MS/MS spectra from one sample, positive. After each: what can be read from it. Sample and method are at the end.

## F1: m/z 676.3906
strong (>30%): 67.055 [C5H7+] 81.071 [C6H9+] 93.071 [C7H9+] 147.117 [C11H15+] 267.159 [C15H23O4+] 269.175 [C15H25O4+] 479.301 [C27H43O7+ loss of C6H15NO6]
medium (5-30%): 55.055 [C4H7+] 57.034 [C3H5O+] 69.071 [C5H9+] 79.055 [C6H7+] 83.050 [C5H7O+] 83.086 [C6H11+] 91.055 [C7H7+] 95.050 [C6H7O+] 95.086 [C7H11+] 97.065 [C6H9O+] 105.070 [C8H9+] 107.086 [C8H11+] 119.086 [C9H11+] 121.101 [C9H13+] 123.117 [C9H15+] 131.086 [C10H11+] 149.133 [C11H17+] 159.117 [C12H15+] 165.128 [C11H17O+] 195.138 [C12H19O2+] 285.170 [C15H25O5+] 498.187
weak (<5%): 71.050 [C4H7O+] 85.065 [C5H9O+] 111.081 [C7H11O+] 117.071 [C9H9+] 133.102 [C10H13+] 135.117 [C10H15+]
What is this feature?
Likely formula C33H54O13 ([M+NH4]+, ion C33H58NO13+). Energy setting: 27.5.

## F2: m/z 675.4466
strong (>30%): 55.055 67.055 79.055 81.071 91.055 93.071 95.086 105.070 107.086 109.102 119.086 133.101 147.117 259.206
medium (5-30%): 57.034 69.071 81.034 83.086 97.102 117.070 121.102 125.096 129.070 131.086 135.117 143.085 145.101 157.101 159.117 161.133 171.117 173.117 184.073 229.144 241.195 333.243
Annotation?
Small ions: 173.117 C9H17O3+, 171.117 C13H15+, 161.133 C12H17+, 159.117 C12H15+, 157.101 C12H13+, 147.117 C11H15+, 145.101 C11H13+, 143.085 C11H11+, 135.117 C10H15+, 133.101 C10H13+, 131.086 C10H11+, 129.070 C10H9+, 125.096 C8H13O+, 121.102 C9H13+, 119.086 C9H11+, 117.070 C9H9+, 109.102 C8H13+, 107.086 C8H11+, 105.070 C8H9+, 97.102 C7H13+, 95.086 C7H11+, 93.071 C7H9+, 91.055 C7H7+. Often a marker: 91.055 (benzyl or tropylium); isomers are possible. No confident formula. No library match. Energy setting: 27.5.

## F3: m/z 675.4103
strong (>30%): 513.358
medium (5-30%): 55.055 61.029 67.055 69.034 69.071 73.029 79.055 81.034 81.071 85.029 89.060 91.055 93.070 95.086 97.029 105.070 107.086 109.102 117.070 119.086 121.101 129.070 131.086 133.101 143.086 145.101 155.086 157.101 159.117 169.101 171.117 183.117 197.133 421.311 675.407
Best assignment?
Mass differences fit C6H10O5 to 513.358. Ranked ion formulas (unconfirmed): C38H59O10+ 0.54. Top candidate: [M+H]+ of C38H58O10. Under C38H59O10+: fragment formulas: 513.358 C32H49O5+, 421.311 C29H41O2+, 197.133 C15H17+, 183.117 C14H15+, 171.117 C13H15+, 169.101 C13H13+, 159.117 C12H15+, 157.101 C12H13+, 155.086 C12H11+, 145.101 C11H13+, 143.086 C11H11+, 133.101 C10H13+, 131.086 C10H11+, 129.070 C10H9+, 121.101 C9H13+, 119.086 C9H11+, 117.070 C9H9+, 109.102 C8H13+, 107.086 C8H11+, 105.070 C8H9+, 97.029 C5H5O2+, 95.086 C7H11+, 93.070 C7H9+, 91.055 C7H7+, 85.029 C4H5O2+, 81.071 C6H9+, 81.034 C5H5O+, 79.055 C6H7+, 73.029 C3H5O2+, 69.071 C5H9+, 69.034 C4H5O+, 67.055 C5H7+, 61.029 C2H5O2+, 55.055 C4H7+. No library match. Energy setting: 27.5.

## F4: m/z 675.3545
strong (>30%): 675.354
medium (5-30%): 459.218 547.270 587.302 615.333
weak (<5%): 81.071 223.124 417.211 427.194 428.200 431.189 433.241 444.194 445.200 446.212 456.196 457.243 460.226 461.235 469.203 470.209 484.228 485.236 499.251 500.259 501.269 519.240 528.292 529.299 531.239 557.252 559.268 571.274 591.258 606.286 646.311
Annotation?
Mass differences fit C2H4O2 to 615.333. Small ions: 81.071 C6H9+. No confident formula. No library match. Energy setting: 27.5.

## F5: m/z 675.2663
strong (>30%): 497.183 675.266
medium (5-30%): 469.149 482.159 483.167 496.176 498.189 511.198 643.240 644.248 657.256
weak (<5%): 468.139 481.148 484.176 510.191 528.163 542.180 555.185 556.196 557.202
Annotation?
Mass differences fit H2O to 657.256, CH4O to 643.240. Ranked ion formulas (unconfirmed): C32H40FN4O11+ 0.74; C35H39N4O10+ 0.25. Top candidate: [M+H]+ of C32H39FN4O11. Under C32H40FN4O11+: main product ions: 657.256 C32H38FN4O10+, 643.240 C31H36FN4O10+, 496.176 C30H26NO6+. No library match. Energy setting: 27.5.

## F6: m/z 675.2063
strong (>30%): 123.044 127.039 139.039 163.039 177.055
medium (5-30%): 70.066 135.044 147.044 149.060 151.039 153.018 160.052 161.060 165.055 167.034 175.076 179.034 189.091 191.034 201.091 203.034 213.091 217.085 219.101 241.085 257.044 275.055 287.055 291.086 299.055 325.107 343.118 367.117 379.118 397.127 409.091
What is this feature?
Small ions: 139.039 C7H7O3+, 127.039 C6H7O3+, 123.044 C7H7O2+. No confident formula. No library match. Energy setting: 27.5.

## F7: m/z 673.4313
strong (>30%): 67.055 [C5H7+] 79.055 [C6H7+] 81.071 [C6H9+] 91.055 [C7H7+] 93.071 [C7H9+] 95.050 [C6H7O+] 109.065 [C7H9O+] 113.060 [C6H9O2+] 135.081 [C9H11O+] 273.185 [C18H25O2+] 291.196 [C18H27O3+]
medium (5-30%): 55.019 [C3H3O+] 55.055 [C4H7+] 57.034 [C3H5O+] 69.071 [C5H9+] 81.034 [C5H5O+] 85.066 [C5H9O+] 95.086 [C7H11+] 97.065 [C6H9O+] 105.070 [C8H9+] 107.050 [C7H7O+] 107.086 [C8H11+] 117.070 [C9H9+] 119.086 [C9H11+] 121.065 [C8H9O+] 129.070 [C10H9+] 131.086 [C10H11+] 133.102 [C10H13+] 135.117 [C10H15+] 143.086 [C11H11+] 145.101 [C11H13+] 147.081 [C10H11O+] 161.096 [C11H13O+] 217.159 [C15H21O+] 347.222 [C21H31O4+] 365.233 [C21H33O5+]
What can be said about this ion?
Ion formula probably C39H61O9+. Energy setting: 27.5.

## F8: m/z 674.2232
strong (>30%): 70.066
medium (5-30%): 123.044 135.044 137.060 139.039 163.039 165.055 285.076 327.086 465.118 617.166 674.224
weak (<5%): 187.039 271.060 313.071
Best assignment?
Small ions: 139.039 C7H7O3+, 137.060 C8H9O2+, 123.044 C7H7O2+. No confident formula. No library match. Energy setting: 27.5.

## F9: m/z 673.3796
strong (>30%): 67.055 [C5H7+] 79.055 [C6H7+] 81.071 [C6H9+] 91.055 [C7H7+] 105.070 [C8H9+] 147.117 [C11H15+] 267.160 [C15H23O4+] 479.301 [C27H43O7+ loss of C7H14O6]
medium (5-30%): 55.055 [C4H7+] 69.034 [C4H5O+] 69.071 [C5H9+] 71.050 [C4H7O+] 81.034 [C5H5O+] 83.050 [C5H7O+] 83.086 [C6H11+] 93.071 [C7H9+] 95.050 [C6H7O+] 95.086 [C7H11+] 97.065 [C6H9O+] 107.086 [C8H11+] 109.065 [C7H9O+] 109.102 [C8H13+] 117.070 [C9H9+] 119.086 [C9H11+] 121.101 [C9H13+] 123.117 [C9H15+] 133.101 [C10H13+] 149.133 [C11H17+] 165.128 [C11H17O+] 173.045 [C7H9O5+] 187.133 [C10H19O3+] 285.170 [C15H25O5+] 445.243 [C22H37O9+] 453.287 [C25H41O7+] 511.326 [C28H47O8+ loss of C6H10O5] 655.360
Best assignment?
Ion formula probably C34H57O13+. Energy setting: 27.5.

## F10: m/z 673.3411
strong (>30%): 673.341 [precursor]
medium (5-30%): 67.055 [C5H7+] 81.034 [C5H5O+] 81.071 [C6H9+] 91.055 [C7H7+] 109.102 [C8H13+] 167.070 [C9H11O3+] 413.179 [C18H30NaO9+] 501.231 [C22H38NaO11+ loss of C9H16O3]
weak (<5%): 55.055 [C4H7+] 57.034 [C3H5O+] 61.029 [C2H5O2+] 69.034 [C4H5O+] 73.029 [C3H5O2+] 79.055 [C6H7+] 85.029 [C4H5O2+] 91.040 [C3H7O3+] 93.070 [C7H9+] 95.050 [C6H7O+] 95.086 [C7H11+] 97.029 [C5H5O2+] 97.065 [C6H9O+] 105.071 [C8H9+] 107.086 [C8H11+] 109.029 [C6H5O2+] 119.086 [C9H11+] 123.044 [C7H7O2+] 133.101 [C10H13+] 149.096 [C10H13O+] 193.086 [C11H13O3+] 193.123 [C12H17O2+] 229.144 [C12H21O4+] 245.045 [C13H9O5+] 267.160 [C15H23O4+] 283.152 [C13H24NaO5+] 287.056 [C15H11O6+]
What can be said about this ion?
Likely formula C31H54O14 ([M+Na]+, ion C31H54NaO14+). Energy setting: 27.5.

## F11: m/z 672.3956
strong (>30%): 67.055 [C5H7+] 79.055 [C6H7+] 81.071 [C6H9+] 93.071 [C7H9+] 475.306 [C28H43O6+ loss of C6H15NO6]
medium (5-30%): 55.055 [C4H7+] 57.034 [C3H5O+] 69.071 [C5H9+] 83.050 [C5H7O+] 83.086 [C6H11+] 91.055 [C7H7+] 95.050 [C6H7O+] 95.086 [C7H11+] 105.070 [C8H9+] 107.086 [C8H11+] 117.070 [C9H9+] 119.086 [C9H11+] 121.102 [C9H13+] 129.070 [C10H9+] 133.101 [C10H13+] 147.117 [C11H15+] 149.133 [C11H17+] 159.117 [C12H15+] 171.117 [C13H15+] 207.138 [C13H19O2+] 269.175 [C15H25O4+] 281.175 [C16H25O4+]
weak (<5%): 53.039 [C4H5+] 97.066 [C6H9O+] 131.086 [C10H11+] 135.117 [C10H15+] 145.101 [C11H13+] 161.133 [C12H17+]
Best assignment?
Likely formula C34H54O12 ([M+NH4]+, ion C34H58NO12+). Energy setting: 27.5.

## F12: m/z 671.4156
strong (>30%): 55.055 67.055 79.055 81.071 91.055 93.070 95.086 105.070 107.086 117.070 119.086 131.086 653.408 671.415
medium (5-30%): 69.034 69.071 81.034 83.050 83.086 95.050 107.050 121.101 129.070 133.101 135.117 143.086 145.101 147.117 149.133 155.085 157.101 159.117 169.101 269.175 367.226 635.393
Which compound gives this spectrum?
Small ions: 169.101 C13H13+, 159.117 C12H15+, 157.101 C12H13+, 155.085 C12H11+, 149.133 C11H17+, 147.117 C11H15+, 145.101 C11H13+, 143.086 C11H11+, 135.117 C10H15+, 133.101 C10H13+, 131.086 C10H11+, 129.070 C10H9+, 121.101 C9H13+, 119.086 C9H11+, 117.070 C9H9+, 107.086 C8H11+, 107.050 C7H7O+, 105.070 C8H9+, 95.086 C7H11+, 95.050 C6H7O+, 93.070 C7H9+, 91.055 C7H7+. Often a marker: 91.055 (benzyl or tropylium); isomers are possible. No confident formula. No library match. Energy setting: 27.5.

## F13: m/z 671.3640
strong (>30%): 55.055 [C4H7+] 67.055 [C5H7+] 79.055 [C6H7+] 81.034 [C5H5O+] 81.071 [C6H9+] 91.055 [C7H7+] 93.070 [C7H9+] 95.050 [C6H7O+] 97.102 [C7H13+] 119.086 [C9H11+] 267.159 [C15H23O4+] 385.238 [C24H33O4+] 459.274 [C27H39O6+] 477.284 [C27H41O7+ loss of C7H14O6]
medium (5-30%): 69.034 [C4H5O+] 71.050 [C4H7O+] 83.050 [C5H7O+] 83.086 [C6H11+] 95.086 [C7H11+] 97.029 [C5H5O2+] 105.070 [C8H9+] 107.050 [C7H7O+] 107.086 [C8H11+] 109.101 [C8H13+] 121.101 [C9H13+] 125.097 [C8H13O+] 129.070 [C10H9+] 131.086 [C10H11+] 133.101 [C10H13+] 145.101 [C11H13+] 157.102 [C12H13+] 163.112 [C11H15O+] 193.122 [C12H17O2+] 227.128 [C12H19O4+] 367.229 403.248 [C24H35O5+]
What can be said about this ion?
Likely formula C34H54O13 ([M+H]+, ion C34H55O13+). Energy setting: 27.5.

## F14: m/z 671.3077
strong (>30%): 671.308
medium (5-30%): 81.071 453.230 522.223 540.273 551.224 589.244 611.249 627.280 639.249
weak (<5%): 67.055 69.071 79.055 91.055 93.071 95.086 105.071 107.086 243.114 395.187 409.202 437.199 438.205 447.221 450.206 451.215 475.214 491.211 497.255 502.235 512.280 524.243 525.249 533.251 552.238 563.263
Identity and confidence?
Small ions: 107.086 C8H11+, 105.071 C8H9+, 95.086 C7H11+, 93.071 C7H9+, 91.055 C7H7+, 81.071 C6H9+. Often a marker: 91.055 (benzyl or tropylium); isomers are possible. No confident formula. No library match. Energy setting: 27.5.

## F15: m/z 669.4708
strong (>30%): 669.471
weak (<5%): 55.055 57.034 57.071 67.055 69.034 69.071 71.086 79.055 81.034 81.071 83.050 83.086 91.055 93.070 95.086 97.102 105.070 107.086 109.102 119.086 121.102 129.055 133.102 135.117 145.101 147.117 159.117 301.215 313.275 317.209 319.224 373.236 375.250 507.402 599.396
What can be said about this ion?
Small ions: 159.117 C12H15+, 147.117 C11H15+, 145.101 C11H13+, 135.117 C10H15+, 133.102 C10H13+, 129.055 C6H9O3+, 121.102 C9H13+, 119.086 C9H11+, 109.102 C8H13+, 107.086 C8H11+, 105.070 C8H9+, 97.102 C7H13+, 95.086 C7H11+, 93.070 C7H9+, 91.055 C7H7+, 83.086 C6H11+, 81.034 C5H5O+. Often a marker: 91.055 (benzyl or tropylium); isomers are possible. No confident formula. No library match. Energy setting: 27.5.

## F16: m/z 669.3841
strong (>30%): 67.055 [C5H7+] 79.055 [C6H7+] 81.034 [C5H5O+] 81.071 [C6H9+] 91.055 [C7H7+] 93.070 [C7H9+] 95.086 [C7H11+] 105.070 [C8H9+] 147.117 [C11H15+] 281.175 [C16H25O4+] 449.290 [C26H41O6+] 475.306 [C28H43O6+ loss of C7H14O6]
medium (5-30%): 53.040 [C4H5+] 55.055 [C4H7+] 69.034 [C4H5O+] 69.071 [C5H9+] 71.050 [C4H7O+] 83.050 [C5H7O+] 83.086 [C6H11+] 95.050 [C6H7O+] 97.029 [C5H5O2+] 107.049 [C7H7O+] 107.086 [C8H11+] 117.070 [C9H9+] 119.086 [C9H11+] 121.102 [C9H13+] 123.117 [C9H15+] 129.070 [C10H9+] 131.086 [C10H11+] 133.101 [C10H13+] 145.101 [C11H13+] 161.133 [C12H17+] 171.117 [C13H15+] 173.044 [C7H9O5+] 207.138 [C13H19O2+] 651.375 [C35H55O11+ loss of H2O]
What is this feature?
Ion formula probably C35H57O12+. Energy setting: 27.5.

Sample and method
Study organism: Saraca dives
Mass spectrometer: Q Exactive
Dataset: Reference metabolome of Saraca dives, several tissues, redundant spectra removed
